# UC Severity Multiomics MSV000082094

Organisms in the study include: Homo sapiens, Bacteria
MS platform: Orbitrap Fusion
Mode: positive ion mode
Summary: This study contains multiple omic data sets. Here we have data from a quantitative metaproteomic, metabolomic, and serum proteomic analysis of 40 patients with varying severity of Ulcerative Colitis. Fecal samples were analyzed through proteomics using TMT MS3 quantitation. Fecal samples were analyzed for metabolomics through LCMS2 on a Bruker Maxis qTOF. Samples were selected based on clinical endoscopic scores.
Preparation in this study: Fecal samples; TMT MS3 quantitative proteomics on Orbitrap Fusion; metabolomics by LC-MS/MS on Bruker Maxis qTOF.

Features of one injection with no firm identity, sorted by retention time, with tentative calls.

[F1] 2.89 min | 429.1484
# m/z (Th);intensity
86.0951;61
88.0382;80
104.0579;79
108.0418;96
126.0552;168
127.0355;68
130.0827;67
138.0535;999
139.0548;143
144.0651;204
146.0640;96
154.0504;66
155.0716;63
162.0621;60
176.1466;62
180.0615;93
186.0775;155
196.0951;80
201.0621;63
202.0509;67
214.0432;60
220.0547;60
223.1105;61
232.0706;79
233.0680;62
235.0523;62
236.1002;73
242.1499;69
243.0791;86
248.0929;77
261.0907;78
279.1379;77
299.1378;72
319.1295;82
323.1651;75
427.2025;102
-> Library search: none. No confident formula. Fragments with one fitting formula: 144.0651 C6H10NO3+, 88.0382 C3H6NO2+, 86.0951 C5H12N+.

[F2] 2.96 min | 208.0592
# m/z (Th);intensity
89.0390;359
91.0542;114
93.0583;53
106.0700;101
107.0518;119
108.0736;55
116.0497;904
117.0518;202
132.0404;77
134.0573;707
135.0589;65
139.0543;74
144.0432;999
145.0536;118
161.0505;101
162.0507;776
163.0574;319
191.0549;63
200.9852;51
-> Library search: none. No confident formula. Losses from the precursor: CH2O2 + H2O to 144.0432. Fragments with one fitting formula: 116.0497 C8H6N+, 91.0542 C7H7+, 89.0390 C7H5+.

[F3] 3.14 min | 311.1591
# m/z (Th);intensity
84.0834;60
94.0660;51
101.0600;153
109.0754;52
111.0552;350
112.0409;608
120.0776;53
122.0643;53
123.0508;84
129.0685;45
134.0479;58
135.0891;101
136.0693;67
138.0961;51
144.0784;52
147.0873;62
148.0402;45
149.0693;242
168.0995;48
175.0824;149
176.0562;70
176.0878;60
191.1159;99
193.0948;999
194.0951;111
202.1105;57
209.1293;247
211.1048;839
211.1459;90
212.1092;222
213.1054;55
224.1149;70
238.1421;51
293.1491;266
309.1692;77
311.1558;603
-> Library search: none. No confident formula. Losses from the precursor: H2O to 293.1491. Fragments with one fitting formula: 111.0552 C5H7N2O+, 109.0754 C6H9N2+, 94.0660 C6H8N+.

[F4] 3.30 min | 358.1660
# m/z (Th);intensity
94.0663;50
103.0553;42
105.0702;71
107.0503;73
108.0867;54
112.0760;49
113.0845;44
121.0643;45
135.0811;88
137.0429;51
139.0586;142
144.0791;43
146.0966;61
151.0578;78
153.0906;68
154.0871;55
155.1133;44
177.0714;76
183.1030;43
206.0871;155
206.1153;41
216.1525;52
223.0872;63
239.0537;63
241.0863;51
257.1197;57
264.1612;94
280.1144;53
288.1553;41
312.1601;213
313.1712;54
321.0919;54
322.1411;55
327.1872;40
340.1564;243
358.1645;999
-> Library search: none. No confident formula. Losses from the precursor: H2O to 340.1564, CH2O2 to 312.1601. Fragments with one fitting formula: 146.0966 C10H12N+, 135.0811 C9H11O+, 105.0702 C8H9+.

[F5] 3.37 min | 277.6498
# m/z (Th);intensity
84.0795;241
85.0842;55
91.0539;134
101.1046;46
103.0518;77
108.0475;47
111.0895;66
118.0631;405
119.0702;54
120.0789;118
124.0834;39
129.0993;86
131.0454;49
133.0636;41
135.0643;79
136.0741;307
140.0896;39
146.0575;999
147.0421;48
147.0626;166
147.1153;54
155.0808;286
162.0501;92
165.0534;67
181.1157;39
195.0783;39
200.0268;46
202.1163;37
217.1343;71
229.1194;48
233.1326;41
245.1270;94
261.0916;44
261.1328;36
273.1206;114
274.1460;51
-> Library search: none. No confident formula.

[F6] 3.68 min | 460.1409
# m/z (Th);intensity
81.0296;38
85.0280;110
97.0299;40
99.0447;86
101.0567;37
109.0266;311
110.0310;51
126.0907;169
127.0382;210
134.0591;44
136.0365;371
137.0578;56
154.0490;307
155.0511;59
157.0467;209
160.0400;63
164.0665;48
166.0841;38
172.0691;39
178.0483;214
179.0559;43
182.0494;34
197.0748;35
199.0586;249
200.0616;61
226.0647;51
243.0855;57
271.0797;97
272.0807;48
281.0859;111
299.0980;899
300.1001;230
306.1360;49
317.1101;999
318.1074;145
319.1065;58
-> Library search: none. No confident formula. Losses from the precursor: C12H20O10 to 136.0365. Fragments with one fitting formula: 99.0447 C5H7O2+, 85.0280 C4H5O2+.

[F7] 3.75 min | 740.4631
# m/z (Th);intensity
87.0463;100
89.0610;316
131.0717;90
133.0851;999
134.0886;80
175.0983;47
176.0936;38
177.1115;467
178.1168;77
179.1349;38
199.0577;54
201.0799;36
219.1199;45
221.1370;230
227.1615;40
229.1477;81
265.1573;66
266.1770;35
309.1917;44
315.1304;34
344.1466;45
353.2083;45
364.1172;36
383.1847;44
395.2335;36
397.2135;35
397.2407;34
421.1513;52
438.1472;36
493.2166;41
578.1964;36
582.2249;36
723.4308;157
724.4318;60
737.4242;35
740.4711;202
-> [M+NH4]+ of C32H66O17; best candidate, uncertain: HO-PEG16-OH, OCCOCCOCCOCCOCCOCCOCCOCCOCCOCCOCCOCCOCCOCCOCCOCCO. Confidence 0.66.
Possible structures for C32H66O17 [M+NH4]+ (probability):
- HO-PEG16-OH, OCCOCCOCCOCCOCCOCCOCCOCCOCCOCCOCCOCCOCCOCCOCCOCCO: 66%
- none of these: 34%
Peak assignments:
- 723.4308 C32H67O17+
- 383.1847 C23H27O5+
- 353.2083 C23H29O3+
- 344.1466 C19H22NO5+
- 265.1573 C19H21O+
- 227.1615 C13H23O3+
- 221.1370 C10H21O5+
- 199.0577 C9H11O5+
- 177.1115 C8H17O4+
- 133.0851 C6H13O3+

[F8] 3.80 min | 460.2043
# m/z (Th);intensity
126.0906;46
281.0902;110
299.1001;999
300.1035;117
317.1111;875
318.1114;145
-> Tentative composition C23H30N3O7+. Confidence 0.73.
Peak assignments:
- 318.1114 C20H16NO3+
- 317.1111 C16H17N2O5+
- 299.1001 C16H15N2O4+
- 281.0902 C16H13N2O3+
- 126.0906 C7H12NO+

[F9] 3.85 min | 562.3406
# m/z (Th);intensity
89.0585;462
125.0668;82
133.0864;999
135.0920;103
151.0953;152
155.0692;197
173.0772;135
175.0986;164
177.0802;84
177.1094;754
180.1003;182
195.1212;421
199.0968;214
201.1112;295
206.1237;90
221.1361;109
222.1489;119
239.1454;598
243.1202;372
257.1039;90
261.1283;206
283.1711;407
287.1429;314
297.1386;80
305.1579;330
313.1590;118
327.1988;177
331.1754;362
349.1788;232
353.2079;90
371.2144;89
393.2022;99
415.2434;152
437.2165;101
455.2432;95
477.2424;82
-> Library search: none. No confident formula. Fragments with one fitting formula: 89.0585 C4H9O2+.

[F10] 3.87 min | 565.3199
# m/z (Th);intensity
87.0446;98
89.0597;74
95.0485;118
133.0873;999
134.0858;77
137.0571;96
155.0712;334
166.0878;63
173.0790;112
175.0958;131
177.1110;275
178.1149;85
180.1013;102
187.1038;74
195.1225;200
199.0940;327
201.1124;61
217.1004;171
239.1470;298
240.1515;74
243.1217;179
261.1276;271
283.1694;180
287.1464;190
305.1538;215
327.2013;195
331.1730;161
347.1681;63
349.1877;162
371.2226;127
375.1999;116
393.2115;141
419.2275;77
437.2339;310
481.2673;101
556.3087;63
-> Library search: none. No confident formula. Fragments with one fitting formula: 89.0597 C4H9O2+, 87.0446 C4H7O2+.

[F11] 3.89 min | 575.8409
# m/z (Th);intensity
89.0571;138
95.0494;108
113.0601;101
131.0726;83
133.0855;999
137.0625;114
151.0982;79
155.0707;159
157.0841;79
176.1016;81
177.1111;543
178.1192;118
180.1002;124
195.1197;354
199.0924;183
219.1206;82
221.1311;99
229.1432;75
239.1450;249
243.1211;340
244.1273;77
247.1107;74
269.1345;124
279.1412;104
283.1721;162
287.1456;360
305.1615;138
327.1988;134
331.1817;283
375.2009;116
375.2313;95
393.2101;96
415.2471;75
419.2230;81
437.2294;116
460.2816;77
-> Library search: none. No confident formula. Fragments with one fitting formula: 113.0601 C6H9O2+.

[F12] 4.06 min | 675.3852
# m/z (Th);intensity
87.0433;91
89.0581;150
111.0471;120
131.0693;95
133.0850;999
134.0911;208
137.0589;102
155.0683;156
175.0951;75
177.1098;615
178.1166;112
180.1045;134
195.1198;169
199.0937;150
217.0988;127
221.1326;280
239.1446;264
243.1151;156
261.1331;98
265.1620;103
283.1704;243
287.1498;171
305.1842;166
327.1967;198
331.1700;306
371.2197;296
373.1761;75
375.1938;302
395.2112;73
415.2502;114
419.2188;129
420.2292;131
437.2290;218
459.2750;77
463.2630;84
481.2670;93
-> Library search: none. No confident formula. Fragments with one fitting formula: 89.0581 C4H9O2+, 87.0433 C4H7O2+.

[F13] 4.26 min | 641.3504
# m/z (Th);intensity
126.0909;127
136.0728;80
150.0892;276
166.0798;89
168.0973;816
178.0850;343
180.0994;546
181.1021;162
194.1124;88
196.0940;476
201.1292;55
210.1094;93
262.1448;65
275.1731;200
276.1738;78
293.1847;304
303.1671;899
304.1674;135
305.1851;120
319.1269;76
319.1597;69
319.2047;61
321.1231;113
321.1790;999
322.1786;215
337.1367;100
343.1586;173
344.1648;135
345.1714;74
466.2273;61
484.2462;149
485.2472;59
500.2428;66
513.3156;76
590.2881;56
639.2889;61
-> Tentative composition C34H49N4O8+. This ion alone may not settle the call. Confidence 0.87.
Peak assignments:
- 500.2428 C31H34NO5+
- 345.1714 C21H21N4O+
- 344.1648 C23H22NO2+
- 343.1586 C14H23N4O6+
- 322.1786 C21H24NO2+
- 321.1790 C17H25N2O4+
- 321.1231 C19H17N2O3+
- 319.2047 C23H27O+
- 319.1597 C12H23N4O6+
- 319.1269 C16H19N2O5+
- 305.1851 C17H25N2O3+
- 304.1674 C21H22NO+
- 293.1847 C16H25N2O3+
- 275.1731 C16H23N2O2+
- 194.1124 C6H16N3O4+
- 178.0850 C10H12NO2+
- 168.0973 C4H14N3O4+
- 126.0909 C7H12NO+

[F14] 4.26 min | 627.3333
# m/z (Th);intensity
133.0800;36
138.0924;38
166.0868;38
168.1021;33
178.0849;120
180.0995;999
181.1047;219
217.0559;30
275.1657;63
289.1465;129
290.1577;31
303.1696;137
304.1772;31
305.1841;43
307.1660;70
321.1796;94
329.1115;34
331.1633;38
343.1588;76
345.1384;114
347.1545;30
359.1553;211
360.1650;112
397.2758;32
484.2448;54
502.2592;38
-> Tentative composition C33H47N4O8+. This ion alone may not settle the call. Confidence 0.56.
Peak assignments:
- 360.1650 C16H26NO8+
- 359.1553 C14H23N4O7+
- 345.1384 C13H21N4O7+
- 343.1588 C14H23N4O6+
- 321.1796 C17H25N2O4+
- 305.1841 C17H25N2O3+
- 303.1696 C17H23N2O3+
- 178.0849 C10H12NO2+

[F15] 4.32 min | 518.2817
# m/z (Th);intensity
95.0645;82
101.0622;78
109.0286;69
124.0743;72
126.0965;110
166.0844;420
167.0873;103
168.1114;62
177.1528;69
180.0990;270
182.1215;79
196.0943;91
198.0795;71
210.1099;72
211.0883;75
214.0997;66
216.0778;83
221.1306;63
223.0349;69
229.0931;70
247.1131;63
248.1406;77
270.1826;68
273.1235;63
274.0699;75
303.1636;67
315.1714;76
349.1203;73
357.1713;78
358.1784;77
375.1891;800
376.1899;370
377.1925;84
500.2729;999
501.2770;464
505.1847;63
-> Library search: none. No confident formula. Losses from the precursor: H2O to 500.2729.
